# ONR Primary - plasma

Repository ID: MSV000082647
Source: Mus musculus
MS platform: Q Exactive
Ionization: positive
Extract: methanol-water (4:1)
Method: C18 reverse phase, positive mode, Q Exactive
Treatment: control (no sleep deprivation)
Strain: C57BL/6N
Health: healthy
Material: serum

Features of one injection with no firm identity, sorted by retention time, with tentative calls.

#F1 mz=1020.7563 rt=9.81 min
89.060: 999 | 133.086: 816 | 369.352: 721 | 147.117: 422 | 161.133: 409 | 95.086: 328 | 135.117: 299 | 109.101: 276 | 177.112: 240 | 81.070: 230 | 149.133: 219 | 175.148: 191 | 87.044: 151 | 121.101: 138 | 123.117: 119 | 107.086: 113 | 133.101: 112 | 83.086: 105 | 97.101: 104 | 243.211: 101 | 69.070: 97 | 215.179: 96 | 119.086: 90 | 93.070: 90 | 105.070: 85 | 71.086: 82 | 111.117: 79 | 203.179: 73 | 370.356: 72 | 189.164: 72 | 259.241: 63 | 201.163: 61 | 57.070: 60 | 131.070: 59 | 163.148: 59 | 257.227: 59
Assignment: Tentative composition C55H106NO15+.
Structure candidates for C55H102O15 [M+NH4]+, most likely first: CC(C)CCCC(C)C1CCC2C3CC=C4CC(OCCOCCOCCOCCOCCOCCOCCOCCOCCOCCOCCOCCOCCOCCO)CCC4(C)C3CCC12C: 0.20; other: 0.80
Peak formulas, by exact mass: 369.352 C27H45+; 259.241 C19H31+; 257.227 C19H29+; 243.211 C18H27+; 215.179 C16H23+; 203.179 C15H23+; 189.164 C14H21+; 175.148 C13H19+; 163.148 C12H19+; 161.133 C12H17+; 149.133 C11H17+; 147.117 C11H15+; 135.117 C10H15+; 131.070 C6H11O3+; 123.117 C9H15+; 121.101 C9H13+; 119.086 C9H11+; 111.117 C8H15+; 109.101 C8H13+; 107.086 C8H11+; 105.070 C8H9+; 97.101 C7H13+; 95.086 C7H11+; 93.070 C7H9+; 87.044 C4H7O2+; 83.086 C6H11+; 81.070 C6H9+; 71.086 C5H11+; 69.070 C5H9+; 57.070 C4H9+

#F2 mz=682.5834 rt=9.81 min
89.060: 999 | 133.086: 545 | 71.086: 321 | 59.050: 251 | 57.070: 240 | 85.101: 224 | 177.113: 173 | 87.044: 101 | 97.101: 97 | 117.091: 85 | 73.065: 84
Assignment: Low-mass fragments fit 117.091 C6H13O2+, 97.101 C7H13+, 89.060 C4H9O2+, 87.044 C4H7O2+, 85.101 C6H13+, 73.065 C4H9O+, 71.086 C5H11+, 59.050 C3H7O+, 57.070 C4H9+. Possible markers: 89.060 (polyethylene glycol unit).

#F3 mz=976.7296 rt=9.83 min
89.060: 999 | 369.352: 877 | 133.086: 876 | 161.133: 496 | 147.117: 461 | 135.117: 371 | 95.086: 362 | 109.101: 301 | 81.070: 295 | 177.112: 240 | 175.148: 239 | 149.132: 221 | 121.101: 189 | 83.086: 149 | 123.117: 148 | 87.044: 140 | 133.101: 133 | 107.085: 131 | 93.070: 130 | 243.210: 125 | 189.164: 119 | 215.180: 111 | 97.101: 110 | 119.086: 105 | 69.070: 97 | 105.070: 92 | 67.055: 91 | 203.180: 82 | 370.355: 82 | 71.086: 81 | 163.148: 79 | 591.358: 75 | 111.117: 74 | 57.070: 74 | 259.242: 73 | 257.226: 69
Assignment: Low-mass fragments fit 163.148 C12H19+, 161.133 C12H17+, 149.132 C11H17+, 147.117 C11H15+, 135.117 C10H15+, 123.117 C9H15+, 121.101 C9H13+, 119.086 C9H11+, 111.117 C8H15+, 109.101 C8H13+, 107.085 C8H11+, 105.070 C8H9+, 97.101 C7H13+, 95.086 C7H11+, 93.070 C7H9+, 89.060 C4H9O2+, 87.044 C4H7O2+, 83.086 C6H11+, 81.070 C6H9+, 71.086 C5H11+, 69.070 C5H9+, 67.055 C5H7+, 57.070 C4H9+. Possible markers: 89.060 (polyethylene glycol unit).

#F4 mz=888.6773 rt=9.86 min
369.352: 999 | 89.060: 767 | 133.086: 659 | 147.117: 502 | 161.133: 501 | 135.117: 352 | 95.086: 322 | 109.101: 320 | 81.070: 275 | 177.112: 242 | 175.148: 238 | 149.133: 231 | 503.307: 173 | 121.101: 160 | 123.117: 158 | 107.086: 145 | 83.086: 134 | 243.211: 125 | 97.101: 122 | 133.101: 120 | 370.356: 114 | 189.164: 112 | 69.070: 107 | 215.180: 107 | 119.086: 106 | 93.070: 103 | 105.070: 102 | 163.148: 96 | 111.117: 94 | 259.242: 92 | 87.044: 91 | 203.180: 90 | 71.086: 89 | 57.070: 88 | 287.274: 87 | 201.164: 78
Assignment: Low-mass fragments fit 163.148 C12H19+, 161.133 C12H17+, 149.133 C11H17+, 147.117 C11H15+, 135.117 C10H15+, 123.117 C9H15+, 121.101 C9H13+, 119.086 C9H11+, 111.117 C8H15+, 109.101 C8H13+, 107.086 C8H11+, 105.070 C8H9+, 97.101 C7H13+, 95.086 C7H11+, 93.070 C7H9+, 89.060 C4H9O2+, 87.044 C4H7O2+, 83.086 C6H11+, 81.070 C6H9+, 71.086 C5H11+, 69.070 C5H9+, 57.070 C4H9+. Possible markers: 89.060 (polyethylene glycol unit).

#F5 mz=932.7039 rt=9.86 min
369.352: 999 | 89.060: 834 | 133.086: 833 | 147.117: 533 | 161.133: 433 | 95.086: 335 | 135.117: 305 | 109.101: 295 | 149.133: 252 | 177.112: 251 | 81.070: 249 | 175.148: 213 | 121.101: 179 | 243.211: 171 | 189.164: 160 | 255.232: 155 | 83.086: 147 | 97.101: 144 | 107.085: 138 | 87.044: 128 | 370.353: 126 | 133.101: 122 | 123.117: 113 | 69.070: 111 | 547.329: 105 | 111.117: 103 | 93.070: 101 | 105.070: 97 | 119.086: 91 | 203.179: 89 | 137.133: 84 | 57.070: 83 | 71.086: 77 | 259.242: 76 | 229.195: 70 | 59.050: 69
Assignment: Low-mass fragments fit 161.133 C12H17+, 149.133 C11H17+, 147.117 C11H15+, 137.133 C10H17+, 135.117 C10H15+, 123.117 C9H15+, 121.101 C9H13+, 119.086 C9H11+, 111.117 C8H15+, 109.101 C8H13+, 107.085 C8H11+, 105.070 C8H9+, 97.101 C7H13+, 95.086 C7H11+, 93.070 C7H9+, 89.060 C4H9O2+, 87.044 C4H7O2+, 83.086 C6H11+, 81.070 C6H9+, 71.086 C5H11+, 69.070 C5H9+, 59.050 C3H7O+, 57.070 C4H9+. Possible markers: 89.060 (polyethylene glycol unit).

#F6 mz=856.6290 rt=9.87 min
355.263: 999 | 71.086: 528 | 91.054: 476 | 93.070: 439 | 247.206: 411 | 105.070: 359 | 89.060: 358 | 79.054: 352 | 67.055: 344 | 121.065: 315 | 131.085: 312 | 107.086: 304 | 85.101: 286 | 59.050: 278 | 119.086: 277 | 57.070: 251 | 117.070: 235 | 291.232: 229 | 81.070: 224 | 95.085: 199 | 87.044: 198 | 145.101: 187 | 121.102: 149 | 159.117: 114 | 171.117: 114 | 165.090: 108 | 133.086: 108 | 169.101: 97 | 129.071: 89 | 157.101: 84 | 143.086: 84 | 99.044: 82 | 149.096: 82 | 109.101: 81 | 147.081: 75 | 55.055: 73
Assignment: Low-mass fragments fit 171.117 C13H15+, 169.101 C13H13+, 159.117 C12H15+, 157.101 C12H13+, 149.096 C10H13O+, 145.101 C11H13+, 143.086 C11H11+, 131.085 C10H11+, 121.065 C8H9O+, 119.086 C9H11+, 117.070 C9H9+, 109.101 C8H13+, 107.086 C8H11+, 105.070 C8H9+, 99.044 C5H7O2+, 95.085 C7H11+, 93.070 C7H9+, 91.054 C7H7+, 89.060 C4H9O2+, 87.044 C4H7O2+, 85.101 C6H13+, 81.070 C6H9+, 79.054 C6H7+, 71.086 C5H11+, 67.055 C5H7+, 59.050 C3H7O+, 57.070 C4H9+, 55.055 C4H7+. Possible markers: 91.054 (benzyl or tropylium), 89.060 (polyethylene glycol unit).

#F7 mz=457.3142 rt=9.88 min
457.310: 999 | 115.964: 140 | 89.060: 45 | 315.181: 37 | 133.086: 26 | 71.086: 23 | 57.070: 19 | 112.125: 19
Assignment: Low-mass fragments fit 89.060 C4H9O2+, 71.086 C5H11+, 57.070 C4H9+. Possible markers: 89.060 (polyethylene glycol unit).

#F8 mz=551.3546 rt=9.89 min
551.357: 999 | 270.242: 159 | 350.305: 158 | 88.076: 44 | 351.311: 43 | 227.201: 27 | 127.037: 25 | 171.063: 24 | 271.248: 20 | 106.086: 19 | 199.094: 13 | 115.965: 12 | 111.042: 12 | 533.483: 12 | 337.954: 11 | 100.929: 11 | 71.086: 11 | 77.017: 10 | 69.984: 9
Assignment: Low-mass fragments fit 106.086 C4H12NO2+, 88.076 C4H10NO+, 71.086 C5H11+.

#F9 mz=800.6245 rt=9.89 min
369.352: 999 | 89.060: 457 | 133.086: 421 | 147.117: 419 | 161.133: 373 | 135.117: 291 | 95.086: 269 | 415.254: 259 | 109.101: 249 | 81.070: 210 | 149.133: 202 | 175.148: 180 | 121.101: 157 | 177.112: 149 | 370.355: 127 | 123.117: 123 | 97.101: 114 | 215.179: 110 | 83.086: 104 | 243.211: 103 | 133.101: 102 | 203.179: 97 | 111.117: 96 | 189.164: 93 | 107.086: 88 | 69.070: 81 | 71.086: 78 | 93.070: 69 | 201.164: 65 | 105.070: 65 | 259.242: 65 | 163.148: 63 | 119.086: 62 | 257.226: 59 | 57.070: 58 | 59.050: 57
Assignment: Low-mass fragments fit 163.148 C12H19+, 161.133 C12H17+, 149.133 C11H17+, 147.117 C11H15+, 135.117 C10H15+, 123.117 C9H15+, 121.101 C9H13+, 119.086 C9H11+, 111.117 C8H15+, 109.101 C8H13+, 107.086 C8H11+, 105.070 C8H9+, 97.101 C7H13+, 95.086 C7H11+, 93.070 C7H9+, 89.060 C4H9O2+, 83.086 C6H11+, 81.070 C6H9+, 71.086 C5H11+, 69.070 C5H9+, 59.050 C3H7O+, 57.070 C4H9+. Possible markers: 89.060 (polyethylene glycol unit).

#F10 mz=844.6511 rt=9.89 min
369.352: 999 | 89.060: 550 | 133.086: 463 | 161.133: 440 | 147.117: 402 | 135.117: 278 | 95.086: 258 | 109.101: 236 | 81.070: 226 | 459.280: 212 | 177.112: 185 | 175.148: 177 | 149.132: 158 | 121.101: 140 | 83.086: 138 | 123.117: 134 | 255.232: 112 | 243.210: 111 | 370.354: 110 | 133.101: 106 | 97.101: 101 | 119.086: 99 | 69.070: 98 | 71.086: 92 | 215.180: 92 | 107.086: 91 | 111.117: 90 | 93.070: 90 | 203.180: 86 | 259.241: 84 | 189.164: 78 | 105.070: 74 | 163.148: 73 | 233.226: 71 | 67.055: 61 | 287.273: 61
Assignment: Low-mass fragments fit 163.148 C12H19+, 161.133 C12H17+, 149.132 C11H17+, 147.117 C11H15+, 135.117 C10H15+, 123.117 C9H15+, 121.101 C9H13+, 119.086 C9H11+, 111.117 C8H15+, 109.101 C8H13+, 107.086 C8H11+, 105.070 C8H9+, 97.101 C7H13+, 95.086 C7H11+, 93.070 C7H9+, 89.060 C4H9O2+, 83.086 C6H11+, 81.070 C6H9+, 71.086 C5H11+, 69.070 C5H9+, 67.055 C5H7+. Possible markers: 89.060 (polyethylene glycol unit).

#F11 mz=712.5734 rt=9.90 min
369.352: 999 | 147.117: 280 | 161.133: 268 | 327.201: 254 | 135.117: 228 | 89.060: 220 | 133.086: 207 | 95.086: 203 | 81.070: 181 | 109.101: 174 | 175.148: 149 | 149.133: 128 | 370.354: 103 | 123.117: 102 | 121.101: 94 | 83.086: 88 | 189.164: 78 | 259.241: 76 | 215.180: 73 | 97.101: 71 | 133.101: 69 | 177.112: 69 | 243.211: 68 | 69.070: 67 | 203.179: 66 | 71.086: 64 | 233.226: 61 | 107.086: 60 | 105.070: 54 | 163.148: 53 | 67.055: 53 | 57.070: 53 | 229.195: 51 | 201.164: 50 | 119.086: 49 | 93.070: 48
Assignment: Low-mass fragments fit 163.148 C12H19+, 161.133 C12H17+, 149.133 C11H17+, 147.117 C11H15+, 135.117 C10H15+, 123.117 C9H15+, 121.101 C9H13+, 109.101 C8H13+, 107.086 C8H11+, 105.070 C8H9+, 97.101 C7H13+, 95.086 C7H11+, 89.060 C4H9O2+, 83.086 C6H11+, 81.070 C6H9+, 71.086 C5H11+, 69.070 C5H9+, 67.055 C5H7+, 57.070 C4H9+. Possible markers: 89.060 (polyethylene glycol unit).

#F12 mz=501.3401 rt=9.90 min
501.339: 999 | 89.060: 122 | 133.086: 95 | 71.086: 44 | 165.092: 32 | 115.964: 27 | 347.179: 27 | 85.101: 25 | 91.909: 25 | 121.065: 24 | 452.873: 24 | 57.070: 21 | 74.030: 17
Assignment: Candidate ion formulas, none certain: C25H50NaO8+, score 0.21; C27H49O8+, score 0.10. Low-mass fragments fit 165.092 C10H13O2+, 121.065 C8H9O+, 89.060 C4H9O2+, 85.101 C6H13+, 71.086 C5H11+, 57.070 C4H9+. Possible markers: 89.060 (polyethylene glycol unit).

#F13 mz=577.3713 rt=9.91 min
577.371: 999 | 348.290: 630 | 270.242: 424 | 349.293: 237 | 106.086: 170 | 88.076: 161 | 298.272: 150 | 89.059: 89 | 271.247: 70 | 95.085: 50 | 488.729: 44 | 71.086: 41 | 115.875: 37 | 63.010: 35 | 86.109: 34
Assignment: Low-mass fragments fit 106.086 C4H12NO2+, 95.085 C7H11+, 89.059 C4H9O2+, 88.076 C4H10NO+, 71.086 C5H11+.

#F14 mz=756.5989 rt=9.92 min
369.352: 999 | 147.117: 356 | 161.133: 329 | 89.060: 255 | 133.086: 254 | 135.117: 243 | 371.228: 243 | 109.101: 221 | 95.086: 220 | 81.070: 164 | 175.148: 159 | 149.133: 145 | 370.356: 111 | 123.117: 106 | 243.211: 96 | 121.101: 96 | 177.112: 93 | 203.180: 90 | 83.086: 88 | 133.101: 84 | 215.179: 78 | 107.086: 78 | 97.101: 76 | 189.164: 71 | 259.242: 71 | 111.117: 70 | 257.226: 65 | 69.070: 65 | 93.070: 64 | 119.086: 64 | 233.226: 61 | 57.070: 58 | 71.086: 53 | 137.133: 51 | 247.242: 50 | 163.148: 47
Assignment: Candidate ion formulas, none certain: C43H82NO9+, score 0.84. If right, neutral C43H81NO9, [M+H]+. If C43H82NO9+: fragment formulas: 371.228 C16H35O9+, 369.352 C27H45+, 259.242 C19H31+, 257.226 C19H29+, 247.242 C18H31+, 243.211 C18H27+, 233.226 C17H29+, 215.179 C16H23+, 203.180 C15H23+, 189.164 C14H21+, 175.148 C13H19+, 163.148 C12H19+, 161.133 C12H17+, 149.133 C11H17+, 147.117 C11H15+, 137.133 C10H17+, 135.117 C10H15+, 123.117 C9H15+, 121.101 C9H13+, 119.086 C9H11+, 111.117 C8H15+, 109.101 C8H13+, 107.086 C8H11+, 97.101 C7H13+, 95.086 C7H11+, 93.070 C7H9+, 83.086 C6H11+, 81.070 C6H9+, 71.086 C5H11+, 69.070 C5H9+, 57.070 C4H9+.

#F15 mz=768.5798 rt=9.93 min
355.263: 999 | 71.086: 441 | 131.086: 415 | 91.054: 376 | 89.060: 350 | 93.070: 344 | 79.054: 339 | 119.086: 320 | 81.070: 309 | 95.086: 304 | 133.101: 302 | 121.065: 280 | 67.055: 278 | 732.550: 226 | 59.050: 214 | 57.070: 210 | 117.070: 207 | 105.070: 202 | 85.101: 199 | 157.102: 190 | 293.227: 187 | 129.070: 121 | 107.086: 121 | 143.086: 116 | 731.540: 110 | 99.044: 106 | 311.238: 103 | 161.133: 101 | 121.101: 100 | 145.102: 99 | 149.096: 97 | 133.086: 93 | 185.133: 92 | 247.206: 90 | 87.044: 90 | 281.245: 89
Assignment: Low-mass fragments fit 161.133 C12H17+, 157.102 C12H13+, 149.096 C10H13O+, 143.086 C11H11+, 131.086 C10H11+, 129.070 C10H9+, 121.101 C9H13+, 121.065 C8H9O+, 119.086 C9H11+, 117.070 C9H9+, 107.086 C8H11+, 105.070 C8H9+, 99.044 C5H7O2+, 95.086 C7H11+, 93.070 C7H9+, 91.054 C7H7+, 89.060 C4H9O2+, 87.044 C4H7O2+, 85.101 C6H13+, 81.070 C6H9+, 79.054 C6H7+, 71.086 C5H11+, 67.055 C5H7+, 59.050 C3H7O+, 57.070 C4H9+. Possible markers: 91.054 (benzyl or tropylium), 89.060 (polyethylene glycol unit).

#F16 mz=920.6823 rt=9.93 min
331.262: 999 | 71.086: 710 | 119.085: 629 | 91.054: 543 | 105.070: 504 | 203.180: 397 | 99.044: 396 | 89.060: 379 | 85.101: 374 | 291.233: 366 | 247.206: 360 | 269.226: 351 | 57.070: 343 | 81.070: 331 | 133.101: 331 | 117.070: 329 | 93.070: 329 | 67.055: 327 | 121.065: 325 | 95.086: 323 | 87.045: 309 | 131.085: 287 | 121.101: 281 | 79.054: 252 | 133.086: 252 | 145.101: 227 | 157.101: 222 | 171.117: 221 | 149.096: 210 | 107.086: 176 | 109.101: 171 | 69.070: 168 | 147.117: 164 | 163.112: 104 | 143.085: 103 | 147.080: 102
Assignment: Low-mass fragments fit 171.117 C13H15+, 163.112 C11H15O+, 157.101 C12H13+, 149.096 C10H13O+, 147.117 C11H15+, 145.101 C11H13+, 143.085 C11H11+, 131.085 C10H11+, 121.101 C9H13+, 121.065 C8H9O+, 119.085 C9H11+, 117.070 C9H9+, 109.101 C8H13+, 107.086 C8H11+, 105.070 C8H9+, 99.044 C5H7O2+, 95.086 C7H11+, 93.070 C7H9+, 91.054 C7H7+, 89.060 C4H9O2+, 87.045 C4H7O2+, 85.101 C6H13+, 81.070 C6H9+, 79.054 C6H7+, 71.086 C5H11+, 69.070 C5H9+, 67.055 C5H7+, 57.070 C4H9+. Possible markers: 91.054 (benzyl or tropylium), 89.060 (polyethylene glycol unit).
